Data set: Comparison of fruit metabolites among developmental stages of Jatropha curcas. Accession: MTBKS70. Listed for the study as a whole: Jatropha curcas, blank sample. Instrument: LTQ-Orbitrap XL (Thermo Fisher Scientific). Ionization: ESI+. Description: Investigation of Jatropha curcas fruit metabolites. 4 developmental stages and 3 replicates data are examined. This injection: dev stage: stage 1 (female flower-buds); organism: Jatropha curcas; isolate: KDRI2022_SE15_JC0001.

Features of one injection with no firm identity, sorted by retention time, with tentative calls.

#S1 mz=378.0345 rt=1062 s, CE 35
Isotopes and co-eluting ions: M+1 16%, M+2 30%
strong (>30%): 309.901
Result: Reads as inorganic or metal-containing ion. A better scan would help confirm this.

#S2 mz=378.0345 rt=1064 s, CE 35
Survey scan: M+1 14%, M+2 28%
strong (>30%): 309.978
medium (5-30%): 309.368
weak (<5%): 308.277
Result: Reads as inorganic or metal-containing ion. A better scan would help confirm this.

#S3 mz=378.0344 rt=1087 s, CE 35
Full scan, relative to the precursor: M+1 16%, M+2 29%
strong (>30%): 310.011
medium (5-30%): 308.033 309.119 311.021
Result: Reads as inorganic or metal-containing ion. A better scan would help confirm this.

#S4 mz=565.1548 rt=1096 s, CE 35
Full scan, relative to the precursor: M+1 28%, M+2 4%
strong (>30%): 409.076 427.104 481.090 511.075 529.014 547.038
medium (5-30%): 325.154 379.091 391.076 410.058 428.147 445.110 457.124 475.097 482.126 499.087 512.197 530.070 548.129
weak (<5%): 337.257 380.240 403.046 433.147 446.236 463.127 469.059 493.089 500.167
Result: Tentative composition C26H29O14+. A better scan would help confirm this. Much of the strong signal is not assigned to this ion.

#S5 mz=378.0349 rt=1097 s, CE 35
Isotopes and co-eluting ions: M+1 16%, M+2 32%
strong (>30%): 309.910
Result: Reads as inorganic or metal-containing ion. A better scan would help confirm this.

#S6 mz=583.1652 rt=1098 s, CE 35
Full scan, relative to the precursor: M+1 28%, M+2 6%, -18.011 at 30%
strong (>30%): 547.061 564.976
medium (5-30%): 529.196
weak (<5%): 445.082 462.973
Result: Tentative composition C26H31O15+. Another ion of the same compound would help confirm this. Much of the strong signal is not assigned to this ion.

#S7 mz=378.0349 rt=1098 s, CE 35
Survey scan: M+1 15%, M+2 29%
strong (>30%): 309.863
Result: Reads as inorganic or metal-containing ion. A better scan would help confirm this.

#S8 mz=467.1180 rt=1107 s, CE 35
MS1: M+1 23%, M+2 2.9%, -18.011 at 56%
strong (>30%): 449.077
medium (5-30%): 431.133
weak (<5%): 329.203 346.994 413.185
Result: Tentative composition C21H23O12+. Another ion of the same compound would help confirm this. Much of the strong signal is not assigned to this ion.

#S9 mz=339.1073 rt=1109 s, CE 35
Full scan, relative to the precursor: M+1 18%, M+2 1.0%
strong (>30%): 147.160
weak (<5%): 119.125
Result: Reads as siloxane background ion. A better scan would help confirm this.

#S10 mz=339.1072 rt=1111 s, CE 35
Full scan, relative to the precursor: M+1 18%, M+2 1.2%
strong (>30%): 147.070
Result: Reads as siloxane background ion. A better scan would help confirm this.

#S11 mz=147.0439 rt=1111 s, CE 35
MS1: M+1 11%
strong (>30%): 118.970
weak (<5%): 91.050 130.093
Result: Tentative composition C9H7O2+. A better scan would help confirm this. Much of the strong signal is not assigned to this ion.

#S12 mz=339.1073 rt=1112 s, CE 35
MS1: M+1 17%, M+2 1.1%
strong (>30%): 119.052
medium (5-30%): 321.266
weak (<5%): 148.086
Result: Reads as siloxane background ion. A better scan would help confirm this.

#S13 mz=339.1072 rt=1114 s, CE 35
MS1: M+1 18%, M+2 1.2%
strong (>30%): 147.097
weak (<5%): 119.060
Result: Reads as siloxane background ion. A better scan would help confirm this.

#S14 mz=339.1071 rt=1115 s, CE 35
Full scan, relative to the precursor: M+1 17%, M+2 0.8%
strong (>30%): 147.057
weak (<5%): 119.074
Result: Reads as siloxane background ion. A better scan would help confirm this.

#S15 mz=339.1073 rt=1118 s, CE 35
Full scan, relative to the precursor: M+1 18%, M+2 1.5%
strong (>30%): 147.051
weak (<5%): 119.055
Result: Reads as siloxane background ion. A better scan would help confirm this.

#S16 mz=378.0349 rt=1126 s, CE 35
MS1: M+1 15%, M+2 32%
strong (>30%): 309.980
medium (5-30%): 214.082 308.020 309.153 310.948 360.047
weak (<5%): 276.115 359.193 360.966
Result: Reads as inorganic or metal-containing ion. A better scan would help confirm this.

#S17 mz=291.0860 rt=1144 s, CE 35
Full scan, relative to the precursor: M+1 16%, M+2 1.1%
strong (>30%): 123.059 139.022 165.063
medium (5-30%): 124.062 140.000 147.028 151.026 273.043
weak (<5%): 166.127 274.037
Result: Tentative composition C15H15O6+. A better scan would help confirm this. Much of the strong signal is not assigned to this ion.

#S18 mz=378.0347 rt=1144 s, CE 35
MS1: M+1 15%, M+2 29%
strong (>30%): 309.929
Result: Reads as inorganic or metal-containing ion. A better scan would help confirm this.

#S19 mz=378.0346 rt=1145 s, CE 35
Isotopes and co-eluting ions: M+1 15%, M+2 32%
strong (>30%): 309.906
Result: Reads as inorganic or metal-containing ion. A better scan would help confirm this.
